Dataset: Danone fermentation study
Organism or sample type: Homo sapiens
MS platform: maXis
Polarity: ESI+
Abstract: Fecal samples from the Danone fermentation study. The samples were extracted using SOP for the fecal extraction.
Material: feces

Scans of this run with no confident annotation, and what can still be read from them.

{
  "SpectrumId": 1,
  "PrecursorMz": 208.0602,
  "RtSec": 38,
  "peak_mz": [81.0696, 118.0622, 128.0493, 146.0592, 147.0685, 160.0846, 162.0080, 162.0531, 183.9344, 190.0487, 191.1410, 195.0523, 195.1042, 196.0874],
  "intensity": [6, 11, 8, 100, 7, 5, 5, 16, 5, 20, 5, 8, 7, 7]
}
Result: C10H10NO4+; most likely C10H9NO4 as [M+H]+. No structure assigned. Estimated probability 0.76.
Structure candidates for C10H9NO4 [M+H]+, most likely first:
  1-hydroxy-2-methyl-3-oxoisoindole-1-carboxylic acid, CN1C(=O)c2ccccc2C1(O)C(=O)O: 0.11
  2-(3-oxo-1H-isoindol-2-yl)ethaneperoxoic acid, O=C(CN1Cc2ccccc2C1=O)OO: 0.08
  none of these: 0.81
Fragment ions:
  128.0493 = C9H6N+ (CH4O4 lost)
  146.0592 = C9H8NO+ (CH2O3 lost)
  190.0487 = C10H8NO3+ (H2O lost)

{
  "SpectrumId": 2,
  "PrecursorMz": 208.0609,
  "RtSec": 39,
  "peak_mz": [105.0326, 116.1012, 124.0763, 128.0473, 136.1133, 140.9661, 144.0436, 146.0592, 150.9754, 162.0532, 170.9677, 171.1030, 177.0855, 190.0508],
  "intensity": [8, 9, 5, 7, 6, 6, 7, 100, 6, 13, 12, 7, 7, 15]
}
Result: Ion formula probably C10H10NO4+. Estimated probability 0.88.
Structure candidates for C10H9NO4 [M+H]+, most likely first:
  1-hydroxy-2-methyl-3-oxoisoindole-1-carboxylic acid, CN1C(=O)c2ccccc2C1(O)C(=O)O: 0.14
  none of these: 0.86
Fragment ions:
  105.0326 = C7H5O+
  124.0763 = C7H10NO+ (C3O3 lost)
  144.0436 = C9H6NO+ (CH2O2 + H2O lost)
  146.0592 = C9H8NO+ (CH2O3 lost)

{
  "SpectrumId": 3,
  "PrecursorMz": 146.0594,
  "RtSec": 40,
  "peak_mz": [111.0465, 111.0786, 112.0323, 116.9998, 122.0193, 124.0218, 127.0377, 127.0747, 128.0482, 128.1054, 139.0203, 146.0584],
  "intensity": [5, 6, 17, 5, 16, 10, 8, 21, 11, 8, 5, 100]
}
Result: Ion formula probably C9H8NO+.

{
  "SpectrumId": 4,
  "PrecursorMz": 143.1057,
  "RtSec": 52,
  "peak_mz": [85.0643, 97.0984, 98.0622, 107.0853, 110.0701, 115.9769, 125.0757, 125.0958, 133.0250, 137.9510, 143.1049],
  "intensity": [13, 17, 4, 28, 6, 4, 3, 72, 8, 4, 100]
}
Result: Ion formula probably C8H15O2+. A better scan would help confirm this. Estimated probability 0.82.
Structure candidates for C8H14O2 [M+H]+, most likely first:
  gamma-Octanolactone, CCCCC1CCC(=O)O1: 0.09
  4,6-dimethyloxepan-2-one, CC1COC(=O)CC(C)C1: 0.03
  2,2,5,5-tetramethyloxolan-3-one, CC1(C)CC(=O)C(C)(C)O1: 0.03
  none of these: 0.85
Fragment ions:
  85.0643 = C5H9O+ (C3H6O lost)
  107.0853 = C8H11+ (2 H2O lost)
  125.0958 = C8H13O+ (H2O lost)
  143.1049 = C8H15O2+ precursor

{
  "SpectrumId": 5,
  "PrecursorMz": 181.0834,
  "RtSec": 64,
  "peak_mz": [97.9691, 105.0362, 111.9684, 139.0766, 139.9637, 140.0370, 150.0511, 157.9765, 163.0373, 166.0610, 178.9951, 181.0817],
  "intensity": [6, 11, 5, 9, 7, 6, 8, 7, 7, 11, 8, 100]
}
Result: Ion formula probably C8H14NaO3+. This ion alone may not settle the call.

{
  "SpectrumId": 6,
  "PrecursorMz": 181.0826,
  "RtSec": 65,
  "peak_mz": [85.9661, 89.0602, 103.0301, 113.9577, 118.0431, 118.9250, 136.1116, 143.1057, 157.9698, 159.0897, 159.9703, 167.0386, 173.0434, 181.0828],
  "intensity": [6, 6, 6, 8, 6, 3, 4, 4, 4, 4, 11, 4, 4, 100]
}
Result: Likely inorganic or metal-containing ion. A better scan would help confirm this. Estimated probability 0.66.

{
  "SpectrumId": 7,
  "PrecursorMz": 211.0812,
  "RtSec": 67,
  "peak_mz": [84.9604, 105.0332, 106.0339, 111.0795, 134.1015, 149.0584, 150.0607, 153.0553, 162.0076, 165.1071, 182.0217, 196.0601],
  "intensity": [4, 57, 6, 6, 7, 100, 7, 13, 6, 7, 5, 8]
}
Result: Tentative formulas, best first: C8H11N4O3+, score 0.09. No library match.

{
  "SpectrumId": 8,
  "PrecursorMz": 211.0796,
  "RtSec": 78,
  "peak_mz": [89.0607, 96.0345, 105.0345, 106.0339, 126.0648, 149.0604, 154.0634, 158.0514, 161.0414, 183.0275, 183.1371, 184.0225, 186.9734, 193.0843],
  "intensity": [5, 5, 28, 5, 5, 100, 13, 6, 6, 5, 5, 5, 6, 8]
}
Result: Ion formula probably C11H15O2S+. A better scan would help confirm this.

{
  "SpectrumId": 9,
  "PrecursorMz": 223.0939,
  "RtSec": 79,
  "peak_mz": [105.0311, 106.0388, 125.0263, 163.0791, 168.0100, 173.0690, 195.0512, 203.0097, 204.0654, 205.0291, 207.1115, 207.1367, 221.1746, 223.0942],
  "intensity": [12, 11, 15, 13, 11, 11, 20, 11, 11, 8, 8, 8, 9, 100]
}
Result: Ion formula probably C10H16NaO4+. A better scan would help confirm this.

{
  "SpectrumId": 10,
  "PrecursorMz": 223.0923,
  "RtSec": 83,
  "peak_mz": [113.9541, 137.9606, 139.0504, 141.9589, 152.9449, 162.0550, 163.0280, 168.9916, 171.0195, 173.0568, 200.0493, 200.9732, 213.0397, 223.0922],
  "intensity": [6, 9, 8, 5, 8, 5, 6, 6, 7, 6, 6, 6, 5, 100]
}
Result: Ion formula probably C10H16NaO4+. A better scan would help confirm this.

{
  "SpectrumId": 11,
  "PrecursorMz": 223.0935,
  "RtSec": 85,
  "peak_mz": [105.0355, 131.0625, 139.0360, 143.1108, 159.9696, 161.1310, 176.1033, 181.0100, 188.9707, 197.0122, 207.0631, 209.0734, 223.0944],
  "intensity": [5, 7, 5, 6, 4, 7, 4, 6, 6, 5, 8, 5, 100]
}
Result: Ion formula probably C10H16NaO4+. A better scan would help confirm this.

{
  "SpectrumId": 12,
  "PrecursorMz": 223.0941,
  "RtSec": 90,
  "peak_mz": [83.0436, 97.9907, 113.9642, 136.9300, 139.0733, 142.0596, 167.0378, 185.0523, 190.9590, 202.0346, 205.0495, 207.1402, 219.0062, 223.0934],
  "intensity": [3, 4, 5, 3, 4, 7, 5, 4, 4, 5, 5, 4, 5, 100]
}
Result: Ion formula probably C10H16NaO4+. A better scan would help confirm this.

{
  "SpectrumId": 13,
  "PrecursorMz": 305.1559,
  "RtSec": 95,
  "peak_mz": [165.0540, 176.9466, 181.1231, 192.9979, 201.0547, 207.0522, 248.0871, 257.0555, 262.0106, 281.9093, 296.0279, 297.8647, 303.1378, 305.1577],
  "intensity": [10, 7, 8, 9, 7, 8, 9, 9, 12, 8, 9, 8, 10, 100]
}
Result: Ion formula probably C12H26NaO7+. This ion alone may not settle the call.

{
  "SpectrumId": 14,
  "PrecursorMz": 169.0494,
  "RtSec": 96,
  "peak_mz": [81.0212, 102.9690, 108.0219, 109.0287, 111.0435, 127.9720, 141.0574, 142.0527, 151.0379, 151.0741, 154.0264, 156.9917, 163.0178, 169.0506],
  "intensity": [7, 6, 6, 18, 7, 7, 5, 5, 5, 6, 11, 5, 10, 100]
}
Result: Neutral losses: H2O to 151.0379, C2H4O2 to 109.0287. By mass alone: 109.0287 C6H5O2+. Formula: undetermined. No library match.

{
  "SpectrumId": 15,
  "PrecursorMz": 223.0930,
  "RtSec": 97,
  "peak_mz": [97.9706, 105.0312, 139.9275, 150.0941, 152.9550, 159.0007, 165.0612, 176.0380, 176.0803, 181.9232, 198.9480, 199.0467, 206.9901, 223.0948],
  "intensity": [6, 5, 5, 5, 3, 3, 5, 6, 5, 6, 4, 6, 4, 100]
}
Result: Ion formula probably C10H16NaO4+. A better scan would help confirm this.

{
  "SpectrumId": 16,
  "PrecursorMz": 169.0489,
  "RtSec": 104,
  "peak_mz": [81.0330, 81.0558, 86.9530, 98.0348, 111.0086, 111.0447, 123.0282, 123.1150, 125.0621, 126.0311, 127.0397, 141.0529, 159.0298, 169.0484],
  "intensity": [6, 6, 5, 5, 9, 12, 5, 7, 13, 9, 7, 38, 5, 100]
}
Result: Ion formula C8H9O4+; adduct and structure open. A better scan would help confirm this.

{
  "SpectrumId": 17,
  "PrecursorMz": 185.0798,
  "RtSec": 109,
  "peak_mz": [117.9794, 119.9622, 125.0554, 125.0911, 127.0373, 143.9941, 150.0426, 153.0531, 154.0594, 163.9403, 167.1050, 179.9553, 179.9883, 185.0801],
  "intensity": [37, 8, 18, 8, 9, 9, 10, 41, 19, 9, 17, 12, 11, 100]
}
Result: Ion formula probably C9H13O4+.

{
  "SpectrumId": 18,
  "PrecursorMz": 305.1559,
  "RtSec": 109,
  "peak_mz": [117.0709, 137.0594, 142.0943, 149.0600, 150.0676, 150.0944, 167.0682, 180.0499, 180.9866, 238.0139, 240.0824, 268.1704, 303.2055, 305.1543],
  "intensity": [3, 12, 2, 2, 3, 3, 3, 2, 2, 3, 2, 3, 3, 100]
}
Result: Ion formula C12H26NaO7+; adduct and structure open. This ion alone may not settle the call.

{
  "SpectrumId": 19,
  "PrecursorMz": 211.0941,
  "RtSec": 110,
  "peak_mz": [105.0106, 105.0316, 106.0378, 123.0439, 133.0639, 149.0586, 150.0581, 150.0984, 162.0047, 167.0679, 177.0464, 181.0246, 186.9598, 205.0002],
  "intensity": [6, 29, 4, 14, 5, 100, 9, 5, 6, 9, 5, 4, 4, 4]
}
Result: Ion formula probably C9H16NaO4+. A better scan would help confirm this.

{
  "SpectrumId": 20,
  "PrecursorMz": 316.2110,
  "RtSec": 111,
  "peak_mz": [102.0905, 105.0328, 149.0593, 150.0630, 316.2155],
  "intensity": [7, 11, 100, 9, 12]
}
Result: Ion formula probably C16H30NO5+. A better scan would help confirm this. Estimated probability 0.75.
Fragment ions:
  102.0905 = C5H12NO+
  105.0328 = C7H5O+
  149.0593 = C9H9O2+

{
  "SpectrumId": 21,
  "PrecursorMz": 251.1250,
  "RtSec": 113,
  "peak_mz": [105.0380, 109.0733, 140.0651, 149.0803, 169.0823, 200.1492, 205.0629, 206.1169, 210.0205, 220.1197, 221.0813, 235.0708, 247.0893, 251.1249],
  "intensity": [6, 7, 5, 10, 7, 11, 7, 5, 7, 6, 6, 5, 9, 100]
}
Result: Ion formula probably C12H20NaO4+. A better scan would help confirm this.

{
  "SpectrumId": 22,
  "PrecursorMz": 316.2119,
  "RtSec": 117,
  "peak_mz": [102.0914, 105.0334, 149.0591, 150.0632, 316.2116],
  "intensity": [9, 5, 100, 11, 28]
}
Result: Ion formula probably C16H30NO5+. A better scan would help confirm this. Estimated probability 0.87.
Fragment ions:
  102.0914 = C5H12NO+
  105.0334 = C7H5O+
  149.0591 = C9H9O2+
  316.2116 = C16H30NO5+ precursor

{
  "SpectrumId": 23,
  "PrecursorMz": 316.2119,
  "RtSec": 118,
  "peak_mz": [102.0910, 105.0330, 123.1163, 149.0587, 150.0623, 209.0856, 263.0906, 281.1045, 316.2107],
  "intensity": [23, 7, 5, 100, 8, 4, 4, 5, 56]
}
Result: C16H30NO5+; most likely C16H29NO5 as [M+H]+. No structure assigned. A better scan would help confirm this. Estimated probability 0.83.
Structure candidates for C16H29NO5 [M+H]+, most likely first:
  COC(=O)CCC(=O)OCCN1C(C)(C)CC(O)CC1(C)C: 0.17
  COC(=O)CCC(=O)OC1CC(C)(C)N(CCO)C(C)(C)C1 (in silico): 0.04
  none of these: 0.79
Fragment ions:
  102.0910 = C5H12NO+
  105.0330 = C7H5O+
  123.1163 = C9H15+
  149.0587 = C9H9O2+
  316.2107 = C16H30NO5+ precursor

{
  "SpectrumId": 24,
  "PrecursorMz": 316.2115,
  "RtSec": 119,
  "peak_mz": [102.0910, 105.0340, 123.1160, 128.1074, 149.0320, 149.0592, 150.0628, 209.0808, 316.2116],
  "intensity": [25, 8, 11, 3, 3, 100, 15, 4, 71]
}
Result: C16H30NO5+; most likely C16H29NO5 as [M+H]+. No structure assigned. A better scan would help confirm this. Estimated probability 0.83.
Structure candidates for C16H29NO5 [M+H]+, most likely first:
  COC(=O)CCC(=O)OCCN1C(C)(C)CC(O)CC1(C)C: 0.17
  COC(=O)CCC(=O)OC1CC(C)(C)N(CCO)C(C)(C)C1 (in silico): 0.04
  none of these: 0.79
Fragment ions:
  102.0910 = C5H12NO+
  105.0340 = C7H5O+
  123.1160 = C9H15+
  149.0592 = C9H9O2+
  316.2116 = C16H30NO5+ precursor

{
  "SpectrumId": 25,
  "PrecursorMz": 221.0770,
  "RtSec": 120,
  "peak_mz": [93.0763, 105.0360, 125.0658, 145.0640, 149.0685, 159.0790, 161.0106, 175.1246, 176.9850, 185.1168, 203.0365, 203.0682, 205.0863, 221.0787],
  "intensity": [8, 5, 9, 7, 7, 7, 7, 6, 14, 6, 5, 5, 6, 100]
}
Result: Ion formula probably C10H14NaO4+. A better scan would help confirm this.

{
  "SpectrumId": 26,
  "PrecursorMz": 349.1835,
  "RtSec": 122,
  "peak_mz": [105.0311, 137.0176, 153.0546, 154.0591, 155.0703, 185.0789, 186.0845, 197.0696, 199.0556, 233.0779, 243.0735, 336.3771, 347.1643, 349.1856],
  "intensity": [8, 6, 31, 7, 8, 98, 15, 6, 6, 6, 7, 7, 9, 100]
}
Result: By mass alone: 155.0703 C8H11O3+, 153.0546 C8H9O3+. Formula: undetermined. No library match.

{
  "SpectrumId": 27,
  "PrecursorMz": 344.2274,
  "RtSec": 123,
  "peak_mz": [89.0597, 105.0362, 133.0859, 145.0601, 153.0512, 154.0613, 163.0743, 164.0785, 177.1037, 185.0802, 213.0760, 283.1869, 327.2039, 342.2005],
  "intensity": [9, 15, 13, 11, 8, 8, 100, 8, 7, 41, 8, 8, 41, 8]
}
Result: [M+NH4]+ of C14H30O8; best candidate, uncertain: heptaethylene glycol, OCCOCCOCCOCCOCCOCCOCCO. A better scan would help confirm this. Estimated probability 0.52.
Structure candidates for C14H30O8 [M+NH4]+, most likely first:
  heptaethylene glycol, OCCOCCOCCOCCOCCOCCOCCO: 0.52
  none of these: 0.48
Fragment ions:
  89.0597 = C4H9O2+
  133.0859 = C6H13O3+
  163.0743 = C10H11O2+
  185.0802 = C9H13O4+

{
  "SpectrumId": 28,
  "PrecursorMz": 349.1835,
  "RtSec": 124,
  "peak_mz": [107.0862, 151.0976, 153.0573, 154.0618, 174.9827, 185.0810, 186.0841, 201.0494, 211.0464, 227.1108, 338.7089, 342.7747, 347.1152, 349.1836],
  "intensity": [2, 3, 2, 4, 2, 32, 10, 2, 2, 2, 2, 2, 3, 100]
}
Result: [M+Na]+ of C14H30O8; best candidate, uncertain: heptaethylene glycol, OCCOCCOCCOCCOCCOCCOCCO. This ion alone may not settle the call. Estimated probability 0.53.
Fragment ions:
  107.0862 = C8H11+
  154.0618 = C8H10O3+•
  185.0810 = C9H13O4+
  227.1108 = C8H19O7+
  349.1836 = C14H30NaO8+ precursor

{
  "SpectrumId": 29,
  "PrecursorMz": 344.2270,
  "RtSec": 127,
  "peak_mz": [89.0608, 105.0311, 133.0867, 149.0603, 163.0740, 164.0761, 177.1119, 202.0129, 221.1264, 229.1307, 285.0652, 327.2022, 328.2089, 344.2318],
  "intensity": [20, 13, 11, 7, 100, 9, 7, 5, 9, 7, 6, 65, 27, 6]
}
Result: [M+NH4]+ of C14H30O8; best candidate, uncertain: heptaethylene glycol, OCCOCCOCCOCCOCCOCCOCCO. A better scan would help confirm this. Estimated probability 0.52.
Structure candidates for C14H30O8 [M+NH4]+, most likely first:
  heptaethylene glycol, OCCOCCOCCOCCOCCOCCOCCO: 0.52
  none of these: 0.48
Fragment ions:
  149.0603 = C9H9O2+
  163.0740 = C10H11O2+
  177.1119 = C8H17O4+
  327.2022 = C14H31O8+ (NH3 lost)
